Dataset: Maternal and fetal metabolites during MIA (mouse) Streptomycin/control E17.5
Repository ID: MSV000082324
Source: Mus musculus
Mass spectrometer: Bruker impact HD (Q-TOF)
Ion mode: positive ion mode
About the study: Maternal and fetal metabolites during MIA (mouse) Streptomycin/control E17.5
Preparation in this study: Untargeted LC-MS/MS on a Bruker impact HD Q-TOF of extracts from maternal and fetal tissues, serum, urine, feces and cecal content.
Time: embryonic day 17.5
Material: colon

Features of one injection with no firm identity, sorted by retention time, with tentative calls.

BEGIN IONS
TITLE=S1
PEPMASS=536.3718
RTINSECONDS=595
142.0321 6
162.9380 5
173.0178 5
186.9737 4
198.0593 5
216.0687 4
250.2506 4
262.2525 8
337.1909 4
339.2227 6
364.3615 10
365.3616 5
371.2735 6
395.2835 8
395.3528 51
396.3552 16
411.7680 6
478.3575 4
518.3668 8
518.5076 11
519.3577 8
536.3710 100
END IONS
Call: Tentative composition C27H55NO7P+. Likely class: Glycerophospholipids.
Annotated peaks: 262.2525: C18H32N+ | 364.3615: C24H46NO+ (loss of C3H9O6P) | 371.2735: C21H40O3P+ (loss of C6H15NO4) | 395.3528: C25H47O3+ (loss of C2H8NO4P) | 518.3668: C27H53NO6P+ (loss of H2O) | 536.3710: C27H55NO7P+ precursor

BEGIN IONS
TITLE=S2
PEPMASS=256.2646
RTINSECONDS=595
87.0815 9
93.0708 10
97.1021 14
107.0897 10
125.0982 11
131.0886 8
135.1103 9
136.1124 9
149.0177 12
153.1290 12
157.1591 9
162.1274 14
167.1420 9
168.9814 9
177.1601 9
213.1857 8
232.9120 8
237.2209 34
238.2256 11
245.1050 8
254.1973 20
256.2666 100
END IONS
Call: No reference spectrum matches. Formula: undetermined.

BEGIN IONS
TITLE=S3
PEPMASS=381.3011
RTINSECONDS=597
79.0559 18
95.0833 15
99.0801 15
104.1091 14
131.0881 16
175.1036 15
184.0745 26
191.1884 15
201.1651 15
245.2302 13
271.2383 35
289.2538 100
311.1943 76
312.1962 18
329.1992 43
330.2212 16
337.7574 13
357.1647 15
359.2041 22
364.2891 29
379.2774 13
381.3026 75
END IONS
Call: Tentative composition C23H41O4+. Much of the strong signal is not assigned to this ion.

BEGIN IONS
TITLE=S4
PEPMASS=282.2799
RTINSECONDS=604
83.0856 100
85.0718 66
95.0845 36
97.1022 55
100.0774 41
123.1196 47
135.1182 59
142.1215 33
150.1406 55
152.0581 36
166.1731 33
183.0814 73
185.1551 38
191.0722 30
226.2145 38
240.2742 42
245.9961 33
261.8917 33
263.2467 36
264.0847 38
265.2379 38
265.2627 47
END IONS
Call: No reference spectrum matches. Formula: undetermined.

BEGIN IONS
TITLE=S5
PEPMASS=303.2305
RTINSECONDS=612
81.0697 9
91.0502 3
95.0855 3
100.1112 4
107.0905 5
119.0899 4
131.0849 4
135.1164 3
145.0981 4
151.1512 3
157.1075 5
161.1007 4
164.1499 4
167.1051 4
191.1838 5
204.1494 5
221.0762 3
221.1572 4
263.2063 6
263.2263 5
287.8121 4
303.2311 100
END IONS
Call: Ion formula C18H32NaO2+; adduct and structure open. This ion alone may not settle the call.

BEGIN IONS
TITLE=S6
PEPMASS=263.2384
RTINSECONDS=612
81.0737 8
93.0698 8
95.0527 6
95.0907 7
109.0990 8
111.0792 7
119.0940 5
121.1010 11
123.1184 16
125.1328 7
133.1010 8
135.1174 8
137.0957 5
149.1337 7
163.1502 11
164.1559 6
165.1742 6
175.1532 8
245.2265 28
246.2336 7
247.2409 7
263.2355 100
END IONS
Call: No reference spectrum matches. Candidate ion formulas, none certain: C18H31O+ 0.92. If C18H31O+: fragments: 245.2265 C18H29+, 163.1502 C12H19+, 149.1337 C11H17+, 137.0957 C9H13O+, 135.1174 C10H15+, 133.1010 C10H13+, 125.1328 C9H17+, 123.1184 C9H15+, 121.1010 C9H13+, 93.0698 C7H9+.

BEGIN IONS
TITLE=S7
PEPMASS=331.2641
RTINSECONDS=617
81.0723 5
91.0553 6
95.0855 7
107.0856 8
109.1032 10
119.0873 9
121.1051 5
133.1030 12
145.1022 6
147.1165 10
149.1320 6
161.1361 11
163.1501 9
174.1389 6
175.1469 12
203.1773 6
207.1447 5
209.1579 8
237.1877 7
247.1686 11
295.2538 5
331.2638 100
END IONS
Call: Ion formula C22H35O2+; adduct and structure open.

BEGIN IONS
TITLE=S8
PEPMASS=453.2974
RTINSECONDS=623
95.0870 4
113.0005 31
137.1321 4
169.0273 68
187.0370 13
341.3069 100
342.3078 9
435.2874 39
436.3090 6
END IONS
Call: [M+H]+ of C22H45O7P; a weak lead is CCCCCCCCCCCCCCCCCC(=O)OCC(O)COP(=O)(O)OC or something close to it.
Annotated peaks: 95.0870: C7H11+ | 113.0005: CH6O4P+ | 137.1321: C10H17+ | 169.0273: C4H10O5P+ | 187.0370: C4H12O6P+ | 341.3069: C21H41O3+ (loss of CH5O4P) | 435.2874: C22H44O6P+ (loss of H2O)
Candidates for C22H45O7P [M+H]+, with the chance of each: CCCCCCCCCCCCCCCCCC(=O)OCC(O)COP(=O)(O)OC, p=37% | CCCCCCCCCCCCCCCCCC(=O)OC(CO)COP(=O)(O)OC (in silico), p=3% | other, p=60%

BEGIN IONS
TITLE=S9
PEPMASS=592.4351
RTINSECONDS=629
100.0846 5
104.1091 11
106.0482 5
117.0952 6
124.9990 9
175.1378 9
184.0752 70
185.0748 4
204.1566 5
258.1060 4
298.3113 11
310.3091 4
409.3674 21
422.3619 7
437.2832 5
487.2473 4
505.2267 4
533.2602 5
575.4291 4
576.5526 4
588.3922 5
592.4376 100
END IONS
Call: Probably PC O-23:1, C31H62NO7P, as [M+H]+.
Annotated peaks: 298.3113: C19H40NO+ | 409.3674: C26H49O3+ (loss of C5H14NO4P) | 422.3619: C26H48NO3+ (loss of C5H15O4P) | 592.4376: C31H63NO7P+ precursor

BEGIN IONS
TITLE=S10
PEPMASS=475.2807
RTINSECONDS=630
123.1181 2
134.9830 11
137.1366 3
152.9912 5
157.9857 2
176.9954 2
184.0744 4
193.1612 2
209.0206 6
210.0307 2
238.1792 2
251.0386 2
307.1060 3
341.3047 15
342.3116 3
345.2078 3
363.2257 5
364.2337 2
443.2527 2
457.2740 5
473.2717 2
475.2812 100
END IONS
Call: [M+Na]+ of C22H45O7P; a weak lead is CCCCCCCCCCCCCCCCCC(=O)OCC(O)COP(=O)(O)OC or something close to it.
Annotated peaks: 123.1181: C9H15+ | 134.9830: CH5NaO4P+ | 341.3047: C21H41O3+ (loss of CH4NaO4P) | 363.2257: C16H37NaO5P+ (loss of C6H8O2) | 443.2527: C21H41NaO6P+ (loss of CH4O) | 457.2740: C22H43NaO6P+ (loss of H2O) | 475.2812: C22H45NaO7P+ precursor
Candidates for C22H45O7P [M+Na]+, with the chance of each: CCCCCCCCCCCCCCCCCC(=O)OCC(O)COP(=O)(O)OC, p=67% | other, p=33%

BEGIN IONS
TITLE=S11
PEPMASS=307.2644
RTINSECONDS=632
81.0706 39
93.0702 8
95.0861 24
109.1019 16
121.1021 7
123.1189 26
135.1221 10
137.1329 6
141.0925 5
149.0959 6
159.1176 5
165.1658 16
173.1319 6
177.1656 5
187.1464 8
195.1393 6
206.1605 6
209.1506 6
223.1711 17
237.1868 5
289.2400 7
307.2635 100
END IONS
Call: C20H35O2+; most likely C20H34O2 as [M+H]+. No structure assigned.
Annotated peaks: 81.0706: C6H9+ | 93.0702: C7H9+ | 95.0861: C7H11+ | 109.1019: C8H13+ (loss of C12H22O2) | 121.1021: C9H13+ (loss of C11H22O2) | 137.1329: C10H17+ (loss of C10H18O2) | 141.0925: C8H13O2+ (loss of C12H22) | 149.0959: C10H13O+ (loss of C10H22O) | 159.1176: C12H15+ (loss of C8H20O2) | 165.1658: C12H21+ (loss of C8H14O2) | 177.1656: C13H21+ (loss of C7H14O2) | 195.1393: C12H19O2+ (loss of C8H16) | 223.1711: C14H23O2+ (loss of C6H12) | 237.1868: C15H25O2+ (loss of C5H10) | 307.2635: C20H35O2+ precursor

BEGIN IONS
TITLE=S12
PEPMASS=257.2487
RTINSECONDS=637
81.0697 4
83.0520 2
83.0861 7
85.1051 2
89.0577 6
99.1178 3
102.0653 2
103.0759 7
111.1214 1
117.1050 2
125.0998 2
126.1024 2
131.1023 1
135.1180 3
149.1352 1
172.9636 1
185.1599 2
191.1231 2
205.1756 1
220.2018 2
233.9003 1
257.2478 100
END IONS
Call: C16H33O2+; most likely C16H32O2 as [M+H]+. No structure assigned.

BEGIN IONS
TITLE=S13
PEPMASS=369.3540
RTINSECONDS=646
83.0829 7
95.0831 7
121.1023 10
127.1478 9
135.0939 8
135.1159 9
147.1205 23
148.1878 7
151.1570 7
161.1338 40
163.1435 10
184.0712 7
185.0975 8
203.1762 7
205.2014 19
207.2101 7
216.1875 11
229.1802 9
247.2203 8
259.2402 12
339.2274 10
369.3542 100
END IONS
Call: Ion formula C27H45+; adduct and structure open. A better scan would help confirm this.

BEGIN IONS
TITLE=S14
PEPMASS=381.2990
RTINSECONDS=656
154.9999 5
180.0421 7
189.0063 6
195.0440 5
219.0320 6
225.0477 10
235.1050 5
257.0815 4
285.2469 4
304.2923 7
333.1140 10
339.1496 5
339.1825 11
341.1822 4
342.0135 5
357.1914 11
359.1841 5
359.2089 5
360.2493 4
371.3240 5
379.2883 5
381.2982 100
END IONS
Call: Ion formula C21H42NaO4+; adduct and structure open. This ion alone may not settle the call.

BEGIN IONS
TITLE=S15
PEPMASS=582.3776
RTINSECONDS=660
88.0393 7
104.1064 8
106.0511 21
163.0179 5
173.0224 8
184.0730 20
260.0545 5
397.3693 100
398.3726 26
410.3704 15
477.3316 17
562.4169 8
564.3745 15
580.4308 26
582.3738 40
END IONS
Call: Tentatively the lipid LPS 22:0 (C28H56NO9P, [M+H]+).
Annotated peaks: 88.0393: C3H6NO2+ | 104.1064: C5H14NO+ | 106.0511: C3H8NO3+ | 173.0224: C3H10O6P+ | 184.0730: C5H15NO4P+ | 397.3693: C25H49O3+ (loss of C3H8NO6P) | 582.3738: C28H57NO9P+ precursor

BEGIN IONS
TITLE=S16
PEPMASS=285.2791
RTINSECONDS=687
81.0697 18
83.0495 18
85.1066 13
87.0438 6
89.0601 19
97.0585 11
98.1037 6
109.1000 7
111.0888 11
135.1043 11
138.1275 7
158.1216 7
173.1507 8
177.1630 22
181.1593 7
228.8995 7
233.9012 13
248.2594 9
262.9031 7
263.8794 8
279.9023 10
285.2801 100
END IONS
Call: Tentative composition C18H37O2+.

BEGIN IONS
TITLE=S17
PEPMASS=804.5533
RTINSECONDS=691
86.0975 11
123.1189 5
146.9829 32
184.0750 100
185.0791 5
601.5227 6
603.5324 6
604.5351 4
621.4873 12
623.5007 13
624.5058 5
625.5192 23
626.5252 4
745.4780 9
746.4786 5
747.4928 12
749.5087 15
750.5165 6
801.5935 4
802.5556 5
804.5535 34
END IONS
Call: Probably PC 38:7, C46H78NO8P, as [M+H]+. A better scan would help confirm this.
Annotated peaks: 86.0975: C5H12N+ | 601.5227: C39H69O4+ | 604.5351: C38H70NO4+ | 745.4780: C43H70O8P+ (loss of C3H9N) | 746.4786: C42H69NO8P+ (loss of C4H10) | 749.5087: C43H74O8P+ (loss of C3H5N) | 804.5535: C46H79NO8P+ precursor

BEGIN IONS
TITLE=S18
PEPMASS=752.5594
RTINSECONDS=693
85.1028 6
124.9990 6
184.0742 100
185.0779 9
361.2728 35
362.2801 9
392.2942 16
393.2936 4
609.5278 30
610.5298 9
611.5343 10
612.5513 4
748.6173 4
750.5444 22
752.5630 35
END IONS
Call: Tentative composition C43H79NO7P+.
Annotated peaks: 85.1028: C6H13+ | 184.0742: C5H15NO4P+ | 361.2728: C23H37O3+ | 612.5513: C37H75NO3P+ (loss of C6H4O4) | 752.5630: C43H79NO7P+ precursor

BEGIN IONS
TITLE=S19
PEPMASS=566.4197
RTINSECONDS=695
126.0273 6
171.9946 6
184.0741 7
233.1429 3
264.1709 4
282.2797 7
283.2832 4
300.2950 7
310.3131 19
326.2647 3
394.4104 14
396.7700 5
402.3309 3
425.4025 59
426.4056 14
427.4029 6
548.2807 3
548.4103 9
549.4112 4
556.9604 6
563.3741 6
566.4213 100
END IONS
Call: Tentative composition C29H61NO7P+.
Annotated peaks: 184.0741: C5H15NO4P+ | 282.2797: C18H36NO+ | 310.3131: C20H40NO+ | 425.4025: C27H53O3+ (loss of C2H8NO4P) | 548.4103: C29H59NO6P+ (loss of H2O) | 566.4213: C29H61NO7P+ precursor

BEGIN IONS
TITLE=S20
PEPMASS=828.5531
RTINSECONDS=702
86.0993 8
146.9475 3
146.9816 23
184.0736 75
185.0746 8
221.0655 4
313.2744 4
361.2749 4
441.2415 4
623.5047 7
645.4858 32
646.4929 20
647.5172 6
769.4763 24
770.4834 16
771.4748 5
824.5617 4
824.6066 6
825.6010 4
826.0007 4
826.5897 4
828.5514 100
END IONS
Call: Tentative composition C46H80NNaO8P+.
Annotated peaks: 146.9475: C3O5P+ | 146.9816: C2H5NaO4P+ | 313.2744: C19H37O3+ | 646.4929: C37H70NNaO4P+ (loss of C9H10O4) | 769.4763: C43H71NaO8P+ (loss of C3H9N) | 828.5514: C46H80NNaO8P+ precursor

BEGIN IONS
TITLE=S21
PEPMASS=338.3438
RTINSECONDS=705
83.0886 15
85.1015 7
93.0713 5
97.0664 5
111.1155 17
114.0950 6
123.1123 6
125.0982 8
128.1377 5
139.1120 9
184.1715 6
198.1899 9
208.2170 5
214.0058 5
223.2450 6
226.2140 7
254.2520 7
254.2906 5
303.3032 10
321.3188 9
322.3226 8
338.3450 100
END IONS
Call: Tentative composition C22H44NO+.

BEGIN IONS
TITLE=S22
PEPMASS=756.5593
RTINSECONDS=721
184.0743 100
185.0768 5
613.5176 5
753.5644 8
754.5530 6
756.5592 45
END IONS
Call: Tentatively the lipid PC 34:3 (C42H78NO8P, [M+H]+). A better scan would help confirm this.
Annotated peaks: 184.0743: C5H15NO4P+ | 756.5592: C42H79NO8P+ precursor
